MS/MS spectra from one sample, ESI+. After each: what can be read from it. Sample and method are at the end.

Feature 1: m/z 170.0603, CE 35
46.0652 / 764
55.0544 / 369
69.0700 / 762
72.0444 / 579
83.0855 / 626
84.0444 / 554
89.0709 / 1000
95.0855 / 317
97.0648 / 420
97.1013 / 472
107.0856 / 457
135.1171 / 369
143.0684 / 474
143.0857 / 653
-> Composition C11H8NO+; not identified further. This scan alone may not settle the call. Much of the strong signal is not assigned to this ion. Retention 405 s.

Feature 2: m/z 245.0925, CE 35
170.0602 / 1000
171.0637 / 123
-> Tentative composition C13H13N2O3+. Retention 404 s.
Assigned peaks: 170.0602 C11H8NO+ (loss of C2H5NO2)
Chance of each structure for C13H12N2O3 [M+H]+: Indolyl-3-acryloylglycine, O=C(O)CNC(=O)C=Cc1c[nH]c2ccccc12, p=0.11; none of these, p=0.89

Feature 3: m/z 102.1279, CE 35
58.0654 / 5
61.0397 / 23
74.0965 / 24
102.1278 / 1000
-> Likely formula C6H15N ([M+H]+, ion C6H16N+). Likely class: Organonitrogen compounds. Retention 404 s.
Assigned peaks: 102.1278 C6H16N+ (precursor); 74.0965 C4H12N+ (loss of C2H4); 58.0654 C3H8N+ (loss of C3H8)
Chance of each structure for C6H15N [M+H]+: Triethylamine, CCN(CC)CC, p=0.41; hexylamine, CCCCCCN, p=0.12; none of these, p=0.47

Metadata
Acquired on: Thermo Orbitrap Exploris 480
This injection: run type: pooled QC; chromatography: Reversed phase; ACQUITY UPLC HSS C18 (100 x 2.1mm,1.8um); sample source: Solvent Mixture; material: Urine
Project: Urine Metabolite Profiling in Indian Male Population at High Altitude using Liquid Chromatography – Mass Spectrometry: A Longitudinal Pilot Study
